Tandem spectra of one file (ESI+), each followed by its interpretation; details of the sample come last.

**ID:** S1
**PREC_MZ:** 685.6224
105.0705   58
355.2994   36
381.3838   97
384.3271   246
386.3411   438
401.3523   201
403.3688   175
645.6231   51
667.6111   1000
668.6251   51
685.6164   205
Likely formula C44H80N2O3 ([M+H]+, ion C44H81N2O3+). Likely class: Fatty Acyls. Retention 660 s.
Ranked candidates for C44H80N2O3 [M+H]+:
CCCCCCCCCCCCCCCCCC(=O)NCc1cccc(CNC(=O)CCCCCCCCCCC(O)CCCCCC)c1: 23%
CCCCCCCCCCCCCCCCCC(=O)NCc1cccc(CNC(=O)CCCCCCCCCCCCCCCCCO)c1 (in silico): 3%
none of these: 74%
Peak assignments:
105.0705 C8H9+
381.3838 C24H49N2O+
384.3271 C26H42NO+
386.3411 C26H44NO+
401.3523 C26H45N2O+
403.3688 C26H47N2O+
667.6111 C44H79N2O2+ (loss of H2O)
685.6164 C44H81N2O3+ precursor

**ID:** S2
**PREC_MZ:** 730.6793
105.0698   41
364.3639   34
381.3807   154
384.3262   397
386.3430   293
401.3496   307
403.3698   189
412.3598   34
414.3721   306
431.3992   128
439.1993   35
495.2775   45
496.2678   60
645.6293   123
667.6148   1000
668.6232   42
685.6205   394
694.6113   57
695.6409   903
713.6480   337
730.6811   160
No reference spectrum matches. No confident formula. Losses from the precursor: NH3 to 713.6480, H2O + NH3 to 695.6409, C2H7N to 685.6205. Retention 659 s.

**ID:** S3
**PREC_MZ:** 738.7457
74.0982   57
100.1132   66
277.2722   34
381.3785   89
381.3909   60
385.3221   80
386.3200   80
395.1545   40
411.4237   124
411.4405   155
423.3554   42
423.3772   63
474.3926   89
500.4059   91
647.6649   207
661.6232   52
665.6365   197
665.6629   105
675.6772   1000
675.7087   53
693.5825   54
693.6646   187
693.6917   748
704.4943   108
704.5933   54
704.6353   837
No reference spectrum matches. No confident formula. Losses from the precursor: C2H7N to 693.6917. Small ions: 100.1132 C6H14N+. Retention 659 s.

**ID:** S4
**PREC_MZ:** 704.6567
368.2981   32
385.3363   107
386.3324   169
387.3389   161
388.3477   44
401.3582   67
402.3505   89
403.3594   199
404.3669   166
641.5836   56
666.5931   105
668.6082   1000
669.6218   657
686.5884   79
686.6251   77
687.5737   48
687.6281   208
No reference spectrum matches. No confident formula. Losses from the precursor: NH3 to 687.6281, H2O + NH3 to 669.6218. Retention 659 s.

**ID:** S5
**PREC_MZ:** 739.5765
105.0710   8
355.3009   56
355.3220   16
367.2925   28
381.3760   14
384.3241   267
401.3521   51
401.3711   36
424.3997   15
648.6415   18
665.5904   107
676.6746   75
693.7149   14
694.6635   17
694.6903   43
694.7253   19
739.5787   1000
Best ion formula, uncertain: C44H80KN2O4+. This ion alone may not settle the call. Retention 657 s.
Peak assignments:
355.3009 C25H39O+
355.3220 C22H43O3+
367.2925 C21H39N2O3+
381.3760 C25H49O2+
384.3241 C26H42NO+
401.3711 C23H49N2O3+
739.5787 C44H80KN2O4+ precursor

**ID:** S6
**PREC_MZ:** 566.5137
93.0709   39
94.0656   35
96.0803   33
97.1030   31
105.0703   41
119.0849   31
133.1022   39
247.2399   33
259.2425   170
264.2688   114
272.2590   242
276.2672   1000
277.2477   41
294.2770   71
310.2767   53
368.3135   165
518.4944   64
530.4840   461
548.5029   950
Likely formula C35H67NO4 ([M+H]+, ion C35H68NO4+). Likely class: Sphingolipids. Retention 658 s.
Peak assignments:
105.0703 C8H9+
259.2425 C19H31+
264.2688 C18H34N+
272.2590 C16H34NO2+
276.2672 C19H34N+
294.2770 C19H36NO+
310.2767 C19H36NO2+
368.3135 C22H42NO3+
518.4944 C34H64NO2+ (loss of CH4O2)
548.5029 C35H66NO3+ (loss of H2O)

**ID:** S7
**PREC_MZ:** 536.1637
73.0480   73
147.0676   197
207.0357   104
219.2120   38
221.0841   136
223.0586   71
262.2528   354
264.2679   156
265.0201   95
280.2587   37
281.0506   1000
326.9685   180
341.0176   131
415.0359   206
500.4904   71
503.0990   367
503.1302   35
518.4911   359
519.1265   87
Likely siloxane background ion. Retention 661 s.

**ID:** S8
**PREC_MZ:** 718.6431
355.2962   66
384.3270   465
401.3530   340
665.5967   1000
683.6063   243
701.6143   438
Likely formula C44H80N2O4 ([M+NH4]+, ion C44H84N3O4+). Retention 660 s.
Ranked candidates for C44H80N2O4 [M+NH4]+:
CCCCCCC(O)CCCCCCCCCCC(=O)NCc1cccc(CNC(=O)CCCCCCCCCCC(O)CCCCCC)c1: 30%
CCCCCCC(O)CCCCCCCCCCC(=O)NCc1ccc(CNC(=O)CCCCCCCCCCC(O)CCCCCC)cc1: 8%
none of these: 62%
Peak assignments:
384.3270 C26H42NO+
401.3530 C26H45N2O+
665.5967 C44H77N2O2+ (loss of 2 H2O + NH3)
683.6063 C44H79N2O3+ (loss of H2O + NH3)
701.6143 C44H81N2O4+ (loss of NH3)

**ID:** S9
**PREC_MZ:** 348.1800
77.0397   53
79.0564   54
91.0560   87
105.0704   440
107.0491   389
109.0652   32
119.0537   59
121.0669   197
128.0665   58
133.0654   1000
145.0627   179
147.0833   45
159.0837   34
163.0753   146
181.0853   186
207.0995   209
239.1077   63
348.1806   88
Likely formula C19H22O5 ([M+NH4]+, ion C19H26NO5+). Retention 662 s.
Ranked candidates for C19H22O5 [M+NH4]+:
OCC(O)COc1ccc(Cc2ccc(OCC3CO3)cc2)cc1: 14%
OCC(O)COc1ccccc1Cc1ccccc1OCC1CO1: 6%
OCC(O)COc1ccccc1Cc1ccc(OCC2CO2)cc1: 5%
none of these: 75%
Peak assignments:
77.0397 C6H5+
105.0704 C8H9+
107.0491 C7H7O+
133.0654 C9H9O+
163.0753 C10H11O2+
181.0853 C10H13O3+
239.1077 C16H15O2+
348.1806 C19H26NO5+ precursor

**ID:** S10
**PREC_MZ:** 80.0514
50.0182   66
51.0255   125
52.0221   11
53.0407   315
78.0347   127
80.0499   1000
The ion is C5H6N+. Retention 662 s.

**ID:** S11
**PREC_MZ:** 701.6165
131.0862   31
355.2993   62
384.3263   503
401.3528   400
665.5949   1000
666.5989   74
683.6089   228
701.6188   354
[M+H]+ of C44H80N2O4; a weak lead is CCCCCCC(O)CCCCCCCCCCC(=O)NCc1cccc(CNC(=O)CCCCCCCCCCC(O)CCCCCC)c1 or something close to it. Likely class: Fatty Acyls. Retention 658 s.
Ranked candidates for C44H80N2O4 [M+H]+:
CCCCCCC(O)CCCCCCCCCCC(=O)NCc1cccc(CNC(=O)CCCCCCCCCCC(O)CCCCCC)c1: 55%
CCCCCCC(O)CCCCCCCCCCC(=O)NCc1ccc(CNC(=O)CCCCCCCCCCC(O)CCCCCC)cc1: 5%
none of these: 40%
Peak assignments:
355.2993 C25H39O+
384.3263 C26H42NO+
401.3528 C26H45N2O+
665.5949 C44H77N2O2+ (loss of 2 H2O)
683.6089 C44H79N2O3+ (loss of H2O)
701.6188 C44H81N2O4+ precursor

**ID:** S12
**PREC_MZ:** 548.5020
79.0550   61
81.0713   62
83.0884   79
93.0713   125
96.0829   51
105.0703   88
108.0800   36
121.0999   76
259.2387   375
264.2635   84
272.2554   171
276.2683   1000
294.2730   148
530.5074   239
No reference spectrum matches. No confident formula. Small ions: 105.0703 C8H9+, 93.0713 C7H9+, 81.0713 C6H9+, 79.0550 C6H7+. Retention 657 s.

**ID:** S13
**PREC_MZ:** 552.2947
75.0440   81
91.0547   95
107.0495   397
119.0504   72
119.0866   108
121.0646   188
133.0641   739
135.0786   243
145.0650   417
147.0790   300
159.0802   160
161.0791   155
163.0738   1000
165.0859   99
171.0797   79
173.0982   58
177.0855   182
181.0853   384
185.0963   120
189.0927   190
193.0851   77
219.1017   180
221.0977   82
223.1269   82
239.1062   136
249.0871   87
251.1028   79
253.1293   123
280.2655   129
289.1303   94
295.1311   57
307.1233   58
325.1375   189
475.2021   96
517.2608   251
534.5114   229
Best ion formula, uncertain: C32H42NO7+. Retention 662 s.
Peak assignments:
75.0440 C3H7O2+
91.0547 C7H7+
107.0495 C7H7O+
119.0504 C8H7O+
119.0866 C9H11+
121.0646 C8H9O+
133.0641 C9H9O+
145.0650 C10H9O+
147.0790 C10H11O+
159.0802 C11H11O+
163.0738 C10H11O2+
171.0797 C12H11O+
181.0853 C10H13O3+
185.0963 C13H13O+
189.0927 C12H13O2+
193.0851 C11H13O3+
219.1017 C13H15O3+
221.0977 C16H13O+
239.1062 C16H15O2+
253.1293 C10H21O7+
280.2655 C18H34NO+
295.1311 C19H19O3+
517.2608 C32H37O6+ (loss of H2O + NH3)

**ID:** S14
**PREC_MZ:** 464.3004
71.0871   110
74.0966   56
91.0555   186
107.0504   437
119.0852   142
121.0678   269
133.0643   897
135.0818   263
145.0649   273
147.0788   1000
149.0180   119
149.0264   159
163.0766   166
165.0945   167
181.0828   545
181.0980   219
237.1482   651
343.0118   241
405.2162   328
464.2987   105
The ion is C26H42NO6+. Retention 661 s.
Peak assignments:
91.0555 C7H7+
107.0504 C7H7O+
119.0852 C9H11+
133.0643 C9H9O+
135.0818 C9H11O+
145.0649 C10H9O+
163.0766 C10H11O2+
237.1482 C14H21O3+
464.2987 C26H42NO6+ precursor

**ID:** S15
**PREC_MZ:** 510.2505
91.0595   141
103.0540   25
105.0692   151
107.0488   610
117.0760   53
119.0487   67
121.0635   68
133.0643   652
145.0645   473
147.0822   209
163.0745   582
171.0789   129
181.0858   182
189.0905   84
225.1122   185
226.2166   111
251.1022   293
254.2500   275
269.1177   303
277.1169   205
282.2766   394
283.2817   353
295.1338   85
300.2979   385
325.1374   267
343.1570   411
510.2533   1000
The ion is C29H36NO7+. Likely class: Benzene and substituted derivatives. This scan alone may not settle the call. Retention 657 s.
Peak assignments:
105.0692 C8H9+
107.0488 C7H7O+
119.0487 C8H7O+
121.0635 C8H9O+
133.0643 C9H9O+
145.0645 C10H9O+
163.0745 C10H11O2+
171.0789 C12H11O+
181.0858 C10H13O3+
189.0905 C12H13O2+
225.1122 C12H17O4+
226.2166 C14H28NO+
269.1177 C17H17O3+
295.1338 C19H19O3+
510.2533 C29H36NO7+ precursor

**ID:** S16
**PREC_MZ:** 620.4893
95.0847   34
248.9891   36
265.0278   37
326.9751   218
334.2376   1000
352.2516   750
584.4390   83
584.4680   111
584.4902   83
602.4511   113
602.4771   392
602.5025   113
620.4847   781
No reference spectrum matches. Tentative formulas, best first: C34H70NO6S+, score 0.40. Losses from the precursor: H2O to 602.4771, 2 H2O to 584.4680. Retention 661 s.

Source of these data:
Source given for the study: unidentified soil organisms
Mass spectrometer: TripleTOF 5600
Sample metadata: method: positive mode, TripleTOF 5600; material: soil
Study: Nitrogen deposition soil samples
Accession: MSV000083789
